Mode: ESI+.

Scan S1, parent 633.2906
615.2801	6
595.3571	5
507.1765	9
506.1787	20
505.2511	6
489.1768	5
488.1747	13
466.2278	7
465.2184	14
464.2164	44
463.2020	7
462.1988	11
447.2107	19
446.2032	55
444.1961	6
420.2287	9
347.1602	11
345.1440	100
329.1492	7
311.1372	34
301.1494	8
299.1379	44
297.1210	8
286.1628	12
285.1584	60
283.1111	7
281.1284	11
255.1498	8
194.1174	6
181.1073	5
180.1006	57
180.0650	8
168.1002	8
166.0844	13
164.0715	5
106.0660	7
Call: By mass alone: 106.0660 C7H8N+. Tentative formulas, best first: C34H41N4O8+ (score 0.11, explains 100%). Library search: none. Retention time: 414 s.

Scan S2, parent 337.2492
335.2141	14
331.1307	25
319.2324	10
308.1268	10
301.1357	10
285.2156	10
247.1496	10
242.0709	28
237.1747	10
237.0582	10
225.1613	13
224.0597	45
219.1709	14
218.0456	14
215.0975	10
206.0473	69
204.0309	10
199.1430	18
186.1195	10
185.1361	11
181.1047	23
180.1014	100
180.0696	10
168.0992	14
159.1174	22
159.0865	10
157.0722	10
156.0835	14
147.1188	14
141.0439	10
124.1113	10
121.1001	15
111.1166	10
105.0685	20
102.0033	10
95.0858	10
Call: By mass alone: 159.1174 C12H15+, 111.1166 C8H15+, 95.0858 C7H11+. No confident formula. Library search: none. Retention time: 449 s.

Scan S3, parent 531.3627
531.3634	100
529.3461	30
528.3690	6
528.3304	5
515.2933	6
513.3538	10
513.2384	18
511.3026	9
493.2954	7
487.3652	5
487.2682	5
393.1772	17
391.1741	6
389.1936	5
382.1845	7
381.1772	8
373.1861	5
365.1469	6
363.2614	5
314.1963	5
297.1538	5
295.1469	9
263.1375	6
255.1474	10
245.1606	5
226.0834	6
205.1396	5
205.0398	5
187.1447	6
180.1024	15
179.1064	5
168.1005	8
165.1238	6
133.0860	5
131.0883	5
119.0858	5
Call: Precursor loses H2O to 513.3538. By mass alone: 119.0858 C9H11+. No confident formula. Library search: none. Retention time: 452 s.

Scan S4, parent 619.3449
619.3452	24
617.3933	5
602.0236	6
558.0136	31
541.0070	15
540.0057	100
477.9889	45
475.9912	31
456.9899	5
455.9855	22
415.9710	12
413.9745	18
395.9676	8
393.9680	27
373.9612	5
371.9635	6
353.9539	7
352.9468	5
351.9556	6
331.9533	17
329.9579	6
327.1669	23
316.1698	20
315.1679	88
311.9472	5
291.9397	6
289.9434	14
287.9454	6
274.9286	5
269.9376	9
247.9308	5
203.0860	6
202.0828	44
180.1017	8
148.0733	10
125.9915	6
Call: Ion formula probably C33H48N4NaO6+. This spectrum alone may not be enough to confirm it. Much of the strong signal is not assigned to this ion. Retention time: 457 s.

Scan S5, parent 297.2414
279.2325	19	C18H31O2+ (loss of H2O)
261.2220	28	C18H29O+ (loss of 2 H2O)
243.2118	20	C18H27+ (loss of 3 H2O)
219.1751	15	C15H23O+ (loss of C3H10O2)
187.1476	17
181.1568	23
180.1011	24
177.1597	20
173.1288	18
165.1273	22	C11H17O+
163.1512	22
163.1101	26
161.1310	21
159.1178	22	C12H15+
155.1061	16	C9H15O2+
153.1274	14	C10H17O+
148.1232	16
147.1156	100	C11H15+
146.1026	14
145.1018	16	C11H13+
135.1163	54	C10H15+
131.0844	20	C10H11+
127.1074	16
125.0958	14	C8H13O+
123.1130	15
121.0983	25
120.0836	14
119.0877	15
109.1008	35	C8H13+
108.0813	17
107.0840	31
105.0706	36	C8H9+
97.0637	16	C6H9O+
95.0854	25	C7H11+
93.0708	16	C7H9+
91.0566	17
Call: The ion is C18H33O3+. A better scan would help confirm this. Retention time: 462 s.

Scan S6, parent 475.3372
473.3057	11
460.3026	3
417.3006	3
255.1254	3
251.2241	3
251.1678	4
219.1320	4
205.1278	3
203.1744	4
199.1150	3
197.1276	4
195.0644	3
191.1740	4
190.0957	3
189.1250	5
187.1514	8
185.1320	4
180.1009	6
177.1283	3
173.1310	4
166.0936	11
165.0909	100	C10H13O2+
163.1485	6	C12H19+
163.1089	4
163.0761	4
161.1312	7
149.0950	7	C10H13O+
145.1011	4
140.0811	3
137.0954	6	C9H13O+
135.1182	3
123.1180	3
119.0860	4	C9H11+
117.0709	4
109.1016	3
108.0814	4
Call: Ion formula probably C29H47O5+. This ion alone may not settle the call. Retention time: 464 s.

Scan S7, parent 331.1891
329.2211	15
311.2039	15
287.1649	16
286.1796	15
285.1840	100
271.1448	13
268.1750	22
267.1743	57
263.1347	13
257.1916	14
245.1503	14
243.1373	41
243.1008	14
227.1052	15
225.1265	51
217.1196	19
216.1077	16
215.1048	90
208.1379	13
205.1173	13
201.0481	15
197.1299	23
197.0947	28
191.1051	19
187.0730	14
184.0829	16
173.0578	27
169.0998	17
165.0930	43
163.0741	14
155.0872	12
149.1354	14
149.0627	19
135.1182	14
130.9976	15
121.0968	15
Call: Tentatively Carnosol, CC(C)c1cc2c(c(O)c1O)C13CCCC(C)(C)C1CC2OC3=O or a related isomer (C20H26O4, [M+H]+). Retention time: 493 s.

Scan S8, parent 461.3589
459.3413	20
459.3136	11
443.3222	10
425.3341	10
355.2118	10
245.1482	9
221.1235	10
218.1596	10
218.1254	10
215.1779	15	C16H23+
205.1223	16	C13H17O2+
204.1085	12
203.1054	14	C13H15O2+
201.1623	12	C15H21+
191.1809	10	C14H23+
191.1378	9
191.1040	24
189.1624	20	C14H21+
189.1262	17	C13H17O+
189.0907	14	C12H13O2+
187.1134	9
180.1012	9
179.1053	10
173.1323	10	C13H17+
171.1117	11
168.0984	11
166.0936	25
165.0905	100	C10H13O2+
161.1340	17
157.1003	12	C12H13+
151.0770	41
149.0951	90	C10H13O+
147.1171	12	C11H15+
135.1190	10
133.1033	12
107.0869	13
Call: Ion formula probably C29H49O4+. This ion alone may not settle the call. Retention time: 500 s.

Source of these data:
Organism: Homo sapiens
Instrument: maXis
Sample: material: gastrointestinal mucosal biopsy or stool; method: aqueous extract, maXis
Study: Human dataset
Tags: Human, Gastrointestinal tract
Repository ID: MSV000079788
